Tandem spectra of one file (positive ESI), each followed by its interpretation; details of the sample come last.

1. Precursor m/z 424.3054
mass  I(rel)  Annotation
213.1639  16  C16H21+
243.1379  17
307.2418  32  C23H31+
325.2523  27  C23H33O+
335.2368  22  C24H31O+
353.2473  100  C24H33O2+
354.2505  26
371.2578  43  C24H35O3+
389.2685  57  C24H37O4+
407.2790  17  C24H39O5+
Likely 3-alpha-7-beta-12-keto, CC(CCC(=O)O)C1CCC2C3C(O)CC4CC(O)CCC4(C)C3CC(=O)C12C (C24H38O5, [M+NH4]+). Likely class: Steroids and steroid derivatives. It comes off at 3.6 min.
Ranked candidates for C24H38O5 [M+NH4]+: 0.80 3-alpha-7-beta-12-keto, CC(CCC(=O)O)C1CCC2C3C(O)CC4CC(O)CCC4(C)C3CC(=O)C12C; 0.20 other

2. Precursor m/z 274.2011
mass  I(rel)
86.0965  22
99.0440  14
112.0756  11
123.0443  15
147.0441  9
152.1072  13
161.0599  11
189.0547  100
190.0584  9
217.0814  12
Best ion formula, uncertain: C14H28NO4+. A better scan would help confirm this. It comes off at 3.6 min.

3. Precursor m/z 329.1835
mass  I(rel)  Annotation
95.0854  7  C7H11+
109.1012  5  C8H13+
121.1012  5  C9H13+
125.0597  9  C7H9O2+
127.1119  6  C8H15O+
158.1538  11  C9H20NO+
209.1174  57  C12H17O3+
277.1794  8  C17H25O3+
295.1902  33
329.1833  100  C17H26N2NaO3+ (precursor)
Best ion formula, uncertain: C17H26N2NaO3+. A better scan would help confirm this. It comes off at 3.7 min.

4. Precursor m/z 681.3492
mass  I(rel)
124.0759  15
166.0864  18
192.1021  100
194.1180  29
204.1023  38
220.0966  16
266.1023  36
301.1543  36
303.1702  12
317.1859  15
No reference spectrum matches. No formula scored well. Fragments with one fitting formula: 124.0759 C7H10NO+. It comes off at 3.7 min.

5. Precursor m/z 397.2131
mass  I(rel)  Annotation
68.9790  2
71.0858  2
123.0807  2
153.0910  2
163.1124  2
166.0865  3
272.1280  100  C16H18NO3+
273.1316  15
327.9388  2
397.2190  2
Likely formula C23H28N2O4 ([M+H]+, ion C23H29N2O4+). It comes off at 3.7 min.

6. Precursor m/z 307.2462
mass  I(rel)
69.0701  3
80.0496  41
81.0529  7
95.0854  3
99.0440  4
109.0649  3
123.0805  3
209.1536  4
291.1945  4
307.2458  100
Best ion formula, uncertain: C19H32NO2+. What was isolated is the M+1 isotope of that ion. It comes off at 3.8 min.

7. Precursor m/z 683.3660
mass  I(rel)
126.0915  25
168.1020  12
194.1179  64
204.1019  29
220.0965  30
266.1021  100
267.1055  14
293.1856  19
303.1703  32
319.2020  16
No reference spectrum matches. No formula scored well. Fragments with one fitting formula: 126.0915 C7H12NO+. It comes off at 3.9 min.

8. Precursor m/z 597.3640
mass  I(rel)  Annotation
138.0916  6  C8H12NO+
166.0865  6  C9H12NO2+
168.1018  12  C9H14NO2+
180.1020  100  C10H14NO2+
181.1055  13
287.1754  7  C17H23N2O2+
288.1588  5  C17H22NO3+
305.1858  22  C17H25N2O3+
430.2697  18  C24H36N3O4+
431.2732  5
[M+H]+ of C33H48N4O6; best candidate, uncertain: Stercobilinogen, CCC1C(=O)NC(Cc2[nH]c(Cc3[nH]c(CC4NC(=O)C(C)C4CC)c(C)c3CCC(=O)O)c(CCC(=O)O)c2C)C1C. Likely class: Tetrapyrroles and derivatives. It comes off at 4.0 min.
Ranked candidates for C33H48N4O6 [M+H]+: 0.60 Stercobilinogen, CCC1C(=O)NC(Cc2[nH]c(Cc3[nH]c(CC4NC(=O)C(C)C4CC)c(C)c3CCC(=O)O)c(CCC(=O)O)c2C)C1C; 0.40 other

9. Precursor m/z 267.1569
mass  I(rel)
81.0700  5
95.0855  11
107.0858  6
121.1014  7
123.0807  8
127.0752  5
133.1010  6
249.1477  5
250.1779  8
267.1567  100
Best ion formula, uncertain: C13H24NaO4+. Another ion of the same compound would help confirm this. It comes off at 4.0 min.

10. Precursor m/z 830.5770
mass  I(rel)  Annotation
243.1380  24  C16H19O2+
307.2418  21  C23H31+
353.2473  67  C24H33O2+
354.2505  23
371.2579  28  C24H35O3+
389.2684  52  C24H37O4+
390.2722  14
407.2789  100  C24H39O5+
408.2824  30
427.2448  15
[2M+NH4]+ of C24H38O5; best candidate, uncertain: 3-alpha-7-beta-12-keto, CC(CCC(=O)O)C1CCC2C3C(O)CC4CC(O)CCC4(C)C3CC(=O)C12C. Another ion of the same compound would help confirm this. It comes off at 4.1 min.

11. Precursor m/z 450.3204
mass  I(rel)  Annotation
97.1011  27  C7H13+
125.0962  36  C8H13O+
171.1017  16  C9H15O3+
189.1122  32  C9H17O4+
227.1277  100  C12H19O4+
228.1309  19
245.1382  50  C12H21O5+
397.2212  18
415.2325  46
416.2368  11
Best ion formula, uncertain: C26H44NO5+. Another ion of the same compound would help confirm this. It comes off at 4.1 min.

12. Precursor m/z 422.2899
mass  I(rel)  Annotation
243.1378  59
323.2365  23  C23H31O+
351.2316  39  C24H31O2+
352.2350  12
353.2473  16
369.2422  100  C24H33O3+
370.2457  32
387.2527  61  C24H35O4+
388.2557  15
405.2633  26  C24H37O5+
Tentatively 3a-7,12-diketo-cholanic-acid, CC(CCC(=O)O)C1CCC2C3C(=O)CC4CC(O)CCC4(C)C3CC(=O)C12C or a related isomer (C24H36O5, [M+NH4]+). Likely class: Steroids and steroid derivatives. It comes off at 4.1 min.
Ranked candidates for C24H36O5 [M+NH4]+: 0.45 3a-7,12-diketo-cholanic-acid, CC(CCC(=O)O)C1CCC2C3C(=O)CC4CC(O)CCC4(C)C3CC(=O)C12C; 0.55 other

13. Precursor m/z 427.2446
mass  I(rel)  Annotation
89.0597  11
91.8886  8
95.0856  7  C7H11+
101.0598  10  C5H9O2+
123.0806  7  C8H11O+
127.0753  4  C7H11O2+
133.0865  4
161.0964  5  C11H13O+
306.1688  4
427.2436  100  C24H36NaO5+ (precursor)
Tentatively 3a-7,12-diketo-cholanic-acid, CC(CCC(=O)O)C1CCC2C3C(=O)CC4CC(O)CCC4(C)C3CC(=O)C12C or a related isomer (C24H36O5, [M+Na]+). Likely class: Steroids and steroid derivatives. Another ion of the same compound would help confirm this. It comes off at 4.1 min.

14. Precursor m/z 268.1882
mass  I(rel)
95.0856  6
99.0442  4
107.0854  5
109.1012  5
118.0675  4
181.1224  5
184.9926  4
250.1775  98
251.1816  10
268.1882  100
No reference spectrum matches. Ranked ion formulas (unconfirmed): C13H27NNaO3+, score 0.19. Mass differences fit H2O to 250.1775. It comes off at 4.1 min.

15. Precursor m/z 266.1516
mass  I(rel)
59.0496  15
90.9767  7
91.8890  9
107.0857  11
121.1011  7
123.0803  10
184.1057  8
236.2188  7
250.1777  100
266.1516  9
The ion is C13H25KNO2+. Another ion of the same compound would help confirm this. Much of the strong signal is not assigned to this ion. It comes off at 4.2 min.

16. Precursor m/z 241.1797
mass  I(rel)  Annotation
69.0702  10  C5H9+
71.0858  48  C5H11+
81.0700  20  C6H9+
83.0856  12  C6H11+
95.0855  16  C7H11+
99.0804  26  C6H11O+
107.0855  64  C8H11+
121.1014  10  C9H13+
125.0962  100  C8H13O+
143.1069  11  C8H15O2+
Likely formula C14H24O3 ([M+H]+, ion C14H25O3+). It comes off at 4.2 min.

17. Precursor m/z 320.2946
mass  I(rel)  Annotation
69.0702  4  C5H9+
80.0496  12  C5H6N+
83.0856  5  C6H11+
84.1181  4
95.0856  5  C7H11+
97.0647  6  C6H9O+
113.0596  4
199.1692  4
303.1608  4
320.2946  100  C21H38NO+ (precursor)
Best ion formula, uncertain: C21H38NO+. It comes off at 4.3 min.

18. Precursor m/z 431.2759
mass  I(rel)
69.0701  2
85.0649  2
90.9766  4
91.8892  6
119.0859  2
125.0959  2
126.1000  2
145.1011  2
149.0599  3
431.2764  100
Best ion formula, uncertain: C24H40NaO5+. A better scan would help confirm this. It comes off at 4.3 min.

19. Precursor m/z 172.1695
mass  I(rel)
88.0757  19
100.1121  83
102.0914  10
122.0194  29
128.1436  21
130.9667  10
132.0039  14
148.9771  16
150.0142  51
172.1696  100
Likely formula C10H21NO ([M+H]+, ion C10H22NO+). It comes off at 4.5 min.

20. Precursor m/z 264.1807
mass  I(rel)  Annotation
57.0703  11  C4H9+ from *CCCC
71.0131  25  C3H3O2+
89.0233  100  C3H5O3+
90.0267  5
91.8894  4
128.9536  25
135.0807  7  C9H11O+
145.0861  30  C7H13O3+
193.8699  3
247.1325  4
Likely dibutyl (s)-malate, CCCCOC(=O)CC(O)C(=O)OCCCC (C12H22O5, [M+NH4]+). It comes off at 4.5 min.
Ranked candidates for C12H22O5 [M+NH4]+: 0.72 dibutyl (s)-malate, CCCCOC(=O)CC(O)C(=O)OCCCC; 0.28 other

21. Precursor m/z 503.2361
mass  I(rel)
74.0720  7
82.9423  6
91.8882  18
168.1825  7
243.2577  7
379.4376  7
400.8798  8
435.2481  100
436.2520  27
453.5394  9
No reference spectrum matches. Ranked ion formulas (unconfirmed): C30H35N2O3S+, score 0.12. Fragments with one fitting formula: 74.0720 C2H8N3+. It comes off at 4.7 min.

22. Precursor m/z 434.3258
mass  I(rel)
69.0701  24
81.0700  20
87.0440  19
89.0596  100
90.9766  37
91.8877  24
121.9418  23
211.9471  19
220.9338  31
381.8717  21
Best ion formula, uncertain: C26H44NO4+. Much of the strong signal is not assigned to this ion. It comes off at 4.7 min.

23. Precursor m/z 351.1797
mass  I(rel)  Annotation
80.9480  18
90.9768  22
91.8893  13
197.0811  100  C10H13O4+
198.0850  16
209.0811  12  C11H13O4+
231.1014  8  C14H15O3+
235.0965  21  C13H15O4+
315.1591  15  C19H23O4+
333.1691  10  C19H25O5+
Best ion formula, uncertain: C19H27O6+. It comes off at 4.7 min.

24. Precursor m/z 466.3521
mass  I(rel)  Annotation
97.1012  18  C7H13+
143.0855  17  C11H11+
213.1632  15  C16H21+
253.1945  16  C19H25+
341.2473  14
377.2829  15  C27H37O+
395.2942  92  C27H39O2+
396.2991  34
413.3050  100  C27H41O3+
414.3081  29
Likely formula C27H44O5 ([M+NH4]+, ion C27H48NO5+). Likely class: Steroids and steroid derivatives. It comes off at 4.8 min.
Ranked candidates for C27H44O5 [M+NH4]+: 0.07 7beta,12alpha-Dihydroxy-3-oxo-5beta-cholestan-26-oic acid, CC(CCCC(C)C1CCC2C3C(O)CC4CC(=O)CCC4(C)C3CC(O)C12C)C(=O)O; 0.03 C=CCC1C(O)C2C(CC(O)C3(C)C(C(C)CCC(=O)O)CCC23)C2(C)CCC(O)CC12; 0.90 other

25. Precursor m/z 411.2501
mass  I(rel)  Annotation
69.0701  2  C5H9+
89.0597  8
91.8872  2
91.8898  2
97.1012  2  C7H13+
111.1168  2  C8H15+
133.0860  4
177.1118  2
180.9893  3
411.2502  100  C24H36NaO4+ (precursor)
Likely formula C24H36O4 ([M+Na]+, ion C24H36NaO4+). Likely class: Steroids and steroid derivatives. Another ion of the same compound would help confirm this. It comes off at 4.8 min.

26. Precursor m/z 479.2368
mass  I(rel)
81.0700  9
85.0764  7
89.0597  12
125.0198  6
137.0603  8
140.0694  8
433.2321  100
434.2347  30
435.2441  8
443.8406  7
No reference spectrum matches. No formula scored well. Mass differences fit CH2O2 to 433.2321. Fragments with one fitting formula: 137.0603 C8H9O2+, 89.0597 C4H9O2+, 85.0764 C4H9N2+, 81.0700 C6H9+. It comes off at 4.8 min.

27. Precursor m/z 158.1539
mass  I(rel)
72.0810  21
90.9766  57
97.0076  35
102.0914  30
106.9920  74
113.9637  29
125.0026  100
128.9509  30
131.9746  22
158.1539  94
Best ion formula, uncertain: C9H20NO+. Much of the strong signal is not assigned to this ion. It comes off at 4.9 min.

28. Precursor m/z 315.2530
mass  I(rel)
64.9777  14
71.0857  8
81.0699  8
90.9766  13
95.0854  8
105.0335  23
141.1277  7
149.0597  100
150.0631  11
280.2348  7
Likely formula C18H34O4 ([M+H]+, ion C18H35O4+). It comes off at 5.3 min.

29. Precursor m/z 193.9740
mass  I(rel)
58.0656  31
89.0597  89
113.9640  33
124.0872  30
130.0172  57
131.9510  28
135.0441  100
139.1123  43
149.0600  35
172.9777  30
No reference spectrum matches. No formula scored well. It comes off at 5.3 min.

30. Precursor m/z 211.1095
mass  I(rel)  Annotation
57.0703  8  C4H9+
80.9480  21
88.9525  8
93.0699  6  C7H9+
95.0854  6  C7H11+
98.9841  100  H4O4P+
105.0335  15
139.1230  6
146.0301  8
149.0598  20
Best ion formula, uncertain: C8H20O4P+. Likely class: Organic phosphoric acids and derivatives. It comes off at 5.3 min.
Ranked candidates for C8H19O4P [M+H]+: 0.30 Di-n-butyl phosphate, CCCCOP(=O)(O)OCCCC; 0.70 other

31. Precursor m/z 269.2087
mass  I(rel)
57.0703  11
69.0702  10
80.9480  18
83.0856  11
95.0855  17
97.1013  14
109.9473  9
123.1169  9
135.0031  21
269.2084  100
The ion is C14H30NaO3+. Another ion of the same compound would help confirm this. It comes off at 5.4 min.

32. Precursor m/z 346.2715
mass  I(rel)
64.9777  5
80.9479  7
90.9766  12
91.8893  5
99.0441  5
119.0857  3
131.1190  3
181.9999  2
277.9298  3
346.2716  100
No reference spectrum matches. No formula scored well. Fragments with one fitting formula: 119.0857 C9H11+, 99.0441 C5H7O2+. It comes off at 5.9 min.

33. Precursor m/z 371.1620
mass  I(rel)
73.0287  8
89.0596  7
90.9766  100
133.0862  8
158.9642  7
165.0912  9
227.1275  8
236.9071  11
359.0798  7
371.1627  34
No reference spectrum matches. No formula scored well. Fragments with one fitting formula: 133.0862 C6H13O3+, 89.0596 C4H9O2+, 73.0287 C3H5O2+. It comes off at 6.0 min.

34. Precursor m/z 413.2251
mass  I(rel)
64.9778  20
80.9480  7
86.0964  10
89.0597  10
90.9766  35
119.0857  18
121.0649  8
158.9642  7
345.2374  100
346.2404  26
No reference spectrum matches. No formula scored well. Fragments with one fitting formula: 121.0649 C8H9O+, 119.0857 C9H11+, 89.0597 C4H9O2+, 86.0964 C5H12N+. It comes off at 6.0 min.

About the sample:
Species: Homo sapiens
Instrument: Q Exactive
Study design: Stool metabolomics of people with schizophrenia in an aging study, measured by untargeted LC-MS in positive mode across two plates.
Material: stool
Method: positive mode, Q Exactive
Clinical group: schizophrenia
Project: Schizophrenia and aging study
MassIVE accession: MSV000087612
